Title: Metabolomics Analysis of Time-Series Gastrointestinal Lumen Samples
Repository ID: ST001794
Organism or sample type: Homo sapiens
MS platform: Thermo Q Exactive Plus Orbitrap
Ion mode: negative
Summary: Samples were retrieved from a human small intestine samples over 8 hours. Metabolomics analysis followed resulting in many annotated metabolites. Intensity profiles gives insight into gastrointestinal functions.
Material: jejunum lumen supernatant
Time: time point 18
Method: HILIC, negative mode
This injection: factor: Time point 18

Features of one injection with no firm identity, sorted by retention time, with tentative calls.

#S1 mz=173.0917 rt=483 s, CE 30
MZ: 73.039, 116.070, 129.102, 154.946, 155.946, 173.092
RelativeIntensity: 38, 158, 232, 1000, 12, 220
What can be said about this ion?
Assigned ions: 129.102 C6H13N2O-, 116.070 C5H10NO2-. Tentative composition C7H13N2O3-. Much of the strong signal is not assigned to this ion. The spectrum may be mixed.

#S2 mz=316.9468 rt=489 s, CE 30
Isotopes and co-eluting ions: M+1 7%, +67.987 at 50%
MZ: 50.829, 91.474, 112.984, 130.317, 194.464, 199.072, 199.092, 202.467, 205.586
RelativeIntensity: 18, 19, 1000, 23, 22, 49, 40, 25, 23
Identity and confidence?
Likely salt cluster ion: C5H5O10Na4-. A better scan would help confirm this. Confidence 0.85.

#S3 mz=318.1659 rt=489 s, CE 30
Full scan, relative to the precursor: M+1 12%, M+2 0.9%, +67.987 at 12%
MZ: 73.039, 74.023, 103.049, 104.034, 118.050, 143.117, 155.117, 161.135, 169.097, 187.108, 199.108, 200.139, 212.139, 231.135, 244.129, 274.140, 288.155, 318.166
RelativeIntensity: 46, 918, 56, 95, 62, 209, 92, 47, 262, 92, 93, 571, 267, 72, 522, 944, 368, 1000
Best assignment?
Main product ions: 288.155 C12H22N3O5-, 200.139 C9H18N3O2-, 74.023 C2H4NO2-. The ion is C13H24N3O6-. Likely class: Polypeptides. Confidence 1.00.

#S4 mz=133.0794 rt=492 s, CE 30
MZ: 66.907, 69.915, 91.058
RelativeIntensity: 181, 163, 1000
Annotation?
Tentative composition C5H13N2S-. Confidence 0.54. The spectrum may be mixed.
Structure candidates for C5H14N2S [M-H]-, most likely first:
  NCCCNCCS 27%
  something else 73%

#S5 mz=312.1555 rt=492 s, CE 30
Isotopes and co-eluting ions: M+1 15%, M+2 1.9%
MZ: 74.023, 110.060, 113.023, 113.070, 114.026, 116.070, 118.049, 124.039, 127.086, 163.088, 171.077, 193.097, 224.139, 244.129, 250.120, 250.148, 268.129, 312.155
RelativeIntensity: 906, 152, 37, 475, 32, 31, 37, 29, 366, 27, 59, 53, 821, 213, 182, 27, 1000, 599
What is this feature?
Fragment formulas: 127.086 C6H11N2O-, 113.070 C5H9N2O-, 110.060 C6H8NO-, 74.023 C2H4NO2-. The ion is C14H22N3O5-. Confidence 1.00.

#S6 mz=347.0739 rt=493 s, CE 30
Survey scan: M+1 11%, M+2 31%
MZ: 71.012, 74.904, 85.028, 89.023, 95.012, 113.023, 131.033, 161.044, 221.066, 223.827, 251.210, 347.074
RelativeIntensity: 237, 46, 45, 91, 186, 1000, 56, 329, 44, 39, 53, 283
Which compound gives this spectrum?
Ranked ion formulas (unconfirmed): C10H20O11P- 0.50; C11H20ClO10- 0.25. If right, neutral C10H21O11P, [M-H]-. Under C10H20O11P-: main product ions: 161.044 C6H9O5-, 113.023 C5H5O3-, 71.012 C3H3O2-.

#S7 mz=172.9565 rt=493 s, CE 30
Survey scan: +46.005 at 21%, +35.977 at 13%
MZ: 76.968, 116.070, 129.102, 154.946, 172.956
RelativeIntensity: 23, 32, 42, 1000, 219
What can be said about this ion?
Likely inorganic or metal-containing ion. A better scan would help confirm this. Confidence 0.78.

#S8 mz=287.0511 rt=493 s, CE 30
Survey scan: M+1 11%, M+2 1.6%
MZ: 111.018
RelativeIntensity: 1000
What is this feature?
Losses from the precursor: C6H8O6 to 111.018. Tentative composition C10H11N2O8-. A better scan would help confirm this. Confidence 0.81.

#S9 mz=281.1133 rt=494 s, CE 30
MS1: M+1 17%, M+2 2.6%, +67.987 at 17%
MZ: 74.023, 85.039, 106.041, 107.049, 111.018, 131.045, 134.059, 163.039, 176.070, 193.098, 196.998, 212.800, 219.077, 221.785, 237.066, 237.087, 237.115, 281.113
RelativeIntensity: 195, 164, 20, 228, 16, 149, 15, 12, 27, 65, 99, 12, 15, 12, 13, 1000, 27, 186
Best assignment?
Fragments: 237.087 C11H13N2O4-, 107.049 C7H7O-, 74.023 C2H4NO2-. Likely tyrosylthreonine, CC(O)C(NC(=O)C(N)Cc1ccc(O)cc1)C(=O)O or a close isomer (C13H18N2O5, [M-H]-). Likely class: Carboxylic acids and derivatives. Confidence 0.78.
Structure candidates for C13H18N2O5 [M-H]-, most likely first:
  tyrosylthreonine, CC(O)C(NC(=O)C(N)Cc1ccc(O)cc1)C(=O)O 78%
  something else 22%

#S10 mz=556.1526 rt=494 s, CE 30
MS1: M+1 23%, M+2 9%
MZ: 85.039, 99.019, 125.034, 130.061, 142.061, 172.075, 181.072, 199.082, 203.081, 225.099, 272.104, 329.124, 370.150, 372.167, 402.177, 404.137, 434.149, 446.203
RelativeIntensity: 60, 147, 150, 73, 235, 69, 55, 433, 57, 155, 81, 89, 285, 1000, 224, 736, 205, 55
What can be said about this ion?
Low-mass fragments fit 125.034 C5H5N2O2-, 99.019 C3H3N2O2-, 85.039 C3H5N2O-. Ranked ion formulas (unconfirmed): C19H31N3O14P- 0.19.

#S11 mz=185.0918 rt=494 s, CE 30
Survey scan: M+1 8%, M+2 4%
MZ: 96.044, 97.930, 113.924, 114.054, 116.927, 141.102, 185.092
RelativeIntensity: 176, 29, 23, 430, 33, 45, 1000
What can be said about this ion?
Losses from the precursor: CO2 to 141.102. Likely Alanyl-proline, CC(N)C(=O)N1CCCC1C(=O)O or a close isomer (C8H14N2O3, [M-H]-). Likely class: Carboxylic acids and derivatives. Confidence 0.79.
Structure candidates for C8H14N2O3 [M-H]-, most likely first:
  Alanyl-proline, CC(N)C(=O)N1CCCC1C(=O)O 79%
  something else 21%

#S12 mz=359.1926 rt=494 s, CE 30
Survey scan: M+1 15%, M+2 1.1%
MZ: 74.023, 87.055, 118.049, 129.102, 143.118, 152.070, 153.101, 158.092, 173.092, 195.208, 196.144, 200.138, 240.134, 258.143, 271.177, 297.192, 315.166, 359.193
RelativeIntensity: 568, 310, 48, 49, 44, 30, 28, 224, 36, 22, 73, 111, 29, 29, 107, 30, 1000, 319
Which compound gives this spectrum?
Fragment formulas: 200.138 C9H18N3O2-, 158.092 C6H12N3O2-, 87.055 C3H7N2O-, 74.023 C2H4NO2-. Ion C15H27N4O6-, likely [M-H]- of C15H28N4O6; structure open. Likely class: Polypeptides. Confidence 0.99.
Structure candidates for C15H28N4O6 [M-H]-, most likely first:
  CC(N)C(=O)NC(C)C(=O)NC(C(=O)NC(C(=O)O)C(C)O)C(C)C (in silico) 22%
  something else 78%

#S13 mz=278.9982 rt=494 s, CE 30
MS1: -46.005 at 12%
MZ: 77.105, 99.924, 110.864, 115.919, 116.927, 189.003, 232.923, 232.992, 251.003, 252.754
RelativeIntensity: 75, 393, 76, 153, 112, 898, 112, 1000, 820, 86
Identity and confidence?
Likely iron adduct ion: FeC8H15O5S-. Confidence 0.55.

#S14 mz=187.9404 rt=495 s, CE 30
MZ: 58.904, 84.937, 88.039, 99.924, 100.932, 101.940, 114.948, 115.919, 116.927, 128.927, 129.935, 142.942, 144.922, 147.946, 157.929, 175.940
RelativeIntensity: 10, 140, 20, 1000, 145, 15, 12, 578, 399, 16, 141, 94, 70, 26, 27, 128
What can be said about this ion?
Likely inorganic or metal-containing ion. Confidence 0.80.

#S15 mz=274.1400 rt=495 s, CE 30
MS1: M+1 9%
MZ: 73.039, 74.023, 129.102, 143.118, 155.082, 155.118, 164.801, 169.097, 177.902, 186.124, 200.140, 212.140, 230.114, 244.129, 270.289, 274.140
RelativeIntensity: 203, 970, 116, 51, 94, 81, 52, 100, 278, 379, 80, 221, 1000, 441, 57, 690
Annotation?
Losses from the precursor: CH2O to 244.129. Peaks explained: 244.129 C10H18N3O4-, 74.023 C2H4NO2-. Ion C11H20N3O5-, likely [M-H]- of C11H21N3O5; structure open. Likely class: Carboxylic acids and derivatives. Confidence 0.99.
Structure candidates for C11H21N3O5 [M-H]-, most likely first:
  Gly-Val-Thr, CC(C)C(NC(=O)CN)C(=O)NC(C(=O)O)C(C)O 50%
  something else 50%

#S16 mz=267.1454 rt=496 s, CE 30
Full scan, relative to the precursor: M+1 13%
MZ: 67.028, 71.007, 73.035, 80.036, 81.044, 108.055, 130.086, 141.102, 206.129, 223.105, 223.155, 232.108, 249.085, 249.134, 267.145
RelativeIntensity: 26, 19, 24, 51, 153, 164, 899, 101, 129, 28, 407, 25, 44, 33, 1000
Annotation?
Losses from the precursor: CO2 to 223.155. Fragment formulas: 223.155 C11H19N4O-, 130.086 C6H12NO2-, 108.055 C5H6N3-, 81.044 C4H5N2-. [M-H]- of C12H20N4O3; a weak lead is Histidinyl-Isoleucine, CCC(C)C(NC(=O)C(N)Cc1c[nH]cn1)C(=O)O or something close to it. Likely class: Carboxylic acids and derivatives. Confidence 0.58.
Structure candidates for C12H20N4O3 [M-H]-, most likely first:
  Histidinyl-Leucine, CC(C)CC(NC(=O)C(N)Cc1c[nH]cn1)C(=O)O 11%
  Histidinyl-Isoleucine, CCC(C)C(NC(=O)C(N)Cc1c[nH]cn1)C(=O)O 8%
  something else 81%

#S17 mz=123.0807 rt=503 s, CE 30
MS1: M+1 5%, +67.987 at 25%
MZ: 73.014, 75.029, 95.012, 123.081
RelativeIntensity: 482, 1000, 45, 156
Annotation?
Tentative composition C8H11O-. A better scan would help confirm this. Much of the strong signal is not assigned to this ion.

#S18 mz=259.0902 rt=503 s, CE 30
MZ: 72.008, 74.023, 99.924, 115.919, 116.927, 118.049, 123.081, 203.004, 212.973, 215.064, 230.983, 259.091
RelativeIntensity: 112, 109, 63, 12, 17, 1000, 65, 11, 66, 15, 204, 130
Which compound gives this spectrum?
Low-mass fragments fit 118.049 C4H8NO3-, 74.023 C2H4NO2-, 72.008 C2H2NO2-. The spectrum may be mixed.

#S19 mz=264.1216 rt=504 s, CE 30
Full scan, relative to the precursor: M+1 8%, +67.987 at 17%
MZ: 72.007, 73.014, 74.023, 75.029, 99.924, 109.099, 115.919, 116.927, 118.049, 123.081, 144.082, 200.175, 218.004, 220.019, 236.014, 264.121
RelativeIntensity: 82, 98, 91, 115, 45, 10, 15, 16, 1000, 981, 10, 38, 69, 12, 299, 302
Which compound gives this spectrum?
Low-mass fragments fit 123.081 C8H11O-, 118.049 C4H8NO3-, 74.023 C2H4NO2-. Ranked ion formulas (unconfirmed): C14H18NO4- 0.66. If right, neutral C14H19NO4, [M-H]-.

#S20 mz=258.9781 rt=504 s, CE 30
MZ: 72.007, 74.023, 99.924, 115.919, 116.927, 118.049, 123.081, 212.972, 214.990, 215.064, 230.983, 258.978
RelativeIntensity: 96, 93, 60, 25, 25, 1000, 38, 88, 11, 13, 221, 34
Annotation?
Low-mass fragments fit 72.007 C2H2NO2-. Ranked ion formulas (unconfirmed): C5H8ClN2O6S- 0.09. The spectrum may be mixed.

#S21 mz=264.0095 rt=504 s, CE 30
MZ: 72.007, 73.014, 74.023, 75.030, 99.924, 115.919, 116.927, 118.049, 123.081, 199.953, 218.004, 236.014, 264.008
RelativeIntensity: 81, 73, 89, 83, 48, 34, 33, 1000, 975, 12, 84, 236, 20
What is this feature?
Ranked ion formulas (unconfirmed): C9H11ClNO4S- 0.72; C8H11NO5PS- 0.15. Under C9H11ClNO4S-: fragments: 123.081 C8H11O-, 118.049 C4H8NO3-. The spectrum may be mixed.

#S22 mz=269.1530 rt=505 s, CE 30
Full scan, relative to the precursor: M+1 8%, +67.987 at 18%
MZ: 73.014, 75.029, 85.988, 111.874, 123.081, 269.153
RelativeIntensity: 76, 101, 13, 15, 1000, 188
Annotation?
Tentative composition C18H21O2-. Confidence 0.68.

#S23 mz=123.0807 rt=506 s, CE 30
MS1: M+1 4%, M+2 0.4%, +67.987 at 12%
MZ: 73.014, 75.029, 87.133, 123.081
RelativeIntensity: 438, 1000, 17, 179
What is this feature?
Tentative composition C8H11O-. A better scan would help confirm this. Much of the strong signal is not assigned to this ion.

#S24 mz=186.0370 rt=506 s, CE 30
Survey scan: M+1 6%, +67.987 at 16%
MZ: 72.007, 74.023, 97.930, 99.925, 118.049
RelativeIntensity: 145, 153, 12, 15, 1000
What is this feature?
Ion C5H9NNaO5-, likely [M-H+HCOONa]- of C4H9NO3; structure open. This ion alone may not settle the call. Confidence 0.84.

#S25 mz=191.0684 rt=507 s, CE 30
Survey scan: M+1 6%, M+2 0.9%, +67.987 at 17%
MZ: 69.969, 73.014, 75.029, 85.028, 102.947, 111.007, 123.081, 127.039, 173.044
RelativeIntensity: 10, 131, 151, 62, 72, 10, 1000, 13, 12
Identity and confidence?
Tentative composition C9H12NaO3-. This ion alone may not settle the call. Confidence 0.73.
